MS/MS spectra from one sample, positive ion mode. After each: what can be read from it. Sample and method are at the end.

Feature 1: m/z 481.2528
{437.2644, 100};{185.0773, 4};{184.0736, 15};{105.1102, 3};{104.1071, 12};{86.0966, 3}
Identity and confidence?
Precursor loses CO2 to 437.2644. Fragments with one fitting formula: 104.1071 C5H14NO+. Observed at 5.5 min.

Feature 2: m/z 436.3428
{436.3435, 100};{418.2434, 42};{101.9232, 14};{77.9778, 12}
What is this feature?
Best ion formula, uncertain: C26H46NO4+. Observed at 5.5 min.

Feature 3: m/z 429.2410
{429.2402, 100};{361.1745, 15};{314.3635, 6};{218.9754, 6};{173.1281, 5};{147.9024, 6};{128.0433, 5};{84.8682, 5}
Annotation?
Ion formula C24H38KO4+; adduct and structure open. This ion alone may not settle the call. Observed at 5.6 min.

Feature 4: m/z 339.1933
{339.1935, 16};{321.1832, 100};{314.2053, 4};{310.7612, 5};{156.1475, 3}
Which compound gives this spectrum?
Best ion formula, uncertain: C20H28NaO3+. Observed at 5.6 min.
Ranked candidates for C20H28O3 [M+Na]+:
  0.44 CC(C)(O)c1ccc2c(c1)CCC1C(C)(C(=O)O)CCCC21C
  0.56 something else
Peaks:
  321.1832: C20H26NaO2+
  339.1935: C20H28NaO3+ precursor

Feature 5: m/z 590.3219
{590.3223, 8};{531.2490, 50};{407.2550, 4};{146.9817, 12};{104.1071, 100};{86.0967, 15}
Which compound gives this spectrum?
A weak lead: LPC 22:6, C30H50NO7P, [M+Na]+. Observed at 5.6 min.
Peaks:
  86.0967: C5H12N+
  104.1071: C5H14NO+
  146.9817: C2H5NaO4P+
  531.2490: C27H41NaO7P+
  590.3223: C30H50NNaO7P+ precursor

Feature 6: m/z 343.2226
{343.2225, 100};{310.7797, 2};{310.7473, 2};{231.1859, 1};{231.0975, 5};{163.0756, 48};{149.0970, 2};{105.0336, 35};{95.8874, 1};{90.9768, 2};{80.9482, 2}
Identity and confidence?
Tentative formulas, best first: C17H31N2O5+ 0.61. Top candidate: [M+H]+ of C17H30N2O5. Under C17H31N2O5+: peaks explained: 231.0975 C9H15N2O5+, 163.0756 C10H11O2+, 105.0336 C7H5O+. Observed at 6.3 min.

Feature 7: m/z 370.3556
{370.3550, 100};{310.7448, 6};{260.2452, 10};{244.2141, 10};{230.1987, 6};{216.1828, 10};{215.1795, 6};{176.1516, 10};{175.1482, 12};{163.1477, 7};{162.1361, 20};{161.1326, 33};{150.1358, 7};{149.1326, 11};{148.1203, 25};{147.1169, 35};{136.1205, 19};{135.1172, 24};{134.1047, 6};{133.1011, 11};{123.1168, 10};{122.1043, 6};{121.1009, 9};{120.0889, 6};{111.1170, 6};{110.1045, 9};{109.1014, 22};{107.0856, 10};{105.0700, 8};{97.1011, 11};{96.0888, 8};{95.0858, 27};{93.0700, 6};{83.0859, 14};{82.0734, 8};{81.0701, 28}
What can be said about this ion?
Ion formula C27H45+; adduct and structure open. Class: Steroids and steroid derivatives. What was isolated is the M+1 isotope of that ion. Observed at 7.1 min.

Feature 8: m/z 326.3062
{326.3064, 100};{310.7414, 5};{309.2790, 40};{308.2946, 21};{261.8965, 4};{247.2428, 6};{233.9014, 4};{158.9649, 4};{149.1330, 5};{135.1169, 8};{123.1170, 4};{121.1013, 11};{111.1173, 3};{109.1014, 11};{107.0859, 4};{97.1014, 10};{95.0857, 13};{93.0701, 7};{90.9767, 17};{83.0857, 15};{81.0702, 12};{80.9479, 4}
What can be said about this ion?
A weak lead: NAE 18:1, C20H39NO2, [M+H]+. Observed at 7.3 min.
Peaks:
  81.0702: C6H9+
  83.0857: C6H11+
  93.0701: C7H9+
  95.0857: C7H11+
  97.1014: C7H13+
  107.0859: C8H11+
  109.1014: C8H13+
  111.1173: C8H15+
  121.1013: C9H13+
  123.1170: C9H15+
  135.1169: C10H15+
  149.1330: C11H17+
  247.2428: C18H31+
  308.2946: C20H38NO+
  309.2790: C20H37O2+
  326.3064: C20H40NO2+ precursor

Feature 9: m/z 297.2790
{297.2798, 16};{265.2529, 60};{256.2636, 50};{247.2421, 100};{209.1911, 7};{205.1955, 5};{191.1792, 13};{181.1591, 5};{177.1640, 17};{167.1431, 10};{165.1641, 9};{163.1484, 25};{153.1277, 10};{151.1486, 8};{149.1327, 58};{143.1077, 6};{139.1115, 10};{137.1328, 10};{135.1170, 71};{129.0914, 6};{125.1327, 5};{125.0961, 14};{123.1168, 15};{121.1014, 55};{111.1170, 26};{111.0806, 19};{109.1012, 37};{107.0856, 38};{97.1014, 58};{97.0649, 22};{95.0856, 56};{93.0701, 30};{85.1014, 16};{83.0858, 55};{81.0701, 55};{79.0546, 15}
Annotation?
Likely formula C19H36O2 ([M+H]+, ion C19H37O2+). Observed at 7.5 min.
Peaks:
  79.0546: C6H7+
  81.0701: C6H9+
  83.0858: C6H11+
  85.1014: C6H13+
  93.0701: C7H9+
  95.0856: C7H11+
  97.0649: C6H9O+
  97.1014: C7H13+
  107.0856: C8H11+
  109.1012: C8H13+
  111.0806: C7H11O+
  111.1170: C8H15+
  121.1014: C9H13+
  123.1168: C9H15+
  125.0961: C8H13O+
  125.1327: C9H17+
  129.0914: C7H13O2+
  135.1170: C10H15+
  137.1328: C10H17+
  139.1115: C9H15O+
  143.1077: C8H15O2+
  149.1327: C11H17+
  151.1486: C11H19+
  153.1277: C10H17O+
  163.1484: C12H19+
  165.1641: C12H21+
  167.1431: C11H19O+
  181.1591: C12H21O+
  209.1911: C14H25O+
  247.2421: C18H31+
  265.2529: C18H33O+
  297.2798: C19H37O2+ precursor

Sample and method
Species: Mus musculus
Mass spectrometer: Q Exactive
Material: feces
Study: IHCair BSH mouse fecal QE
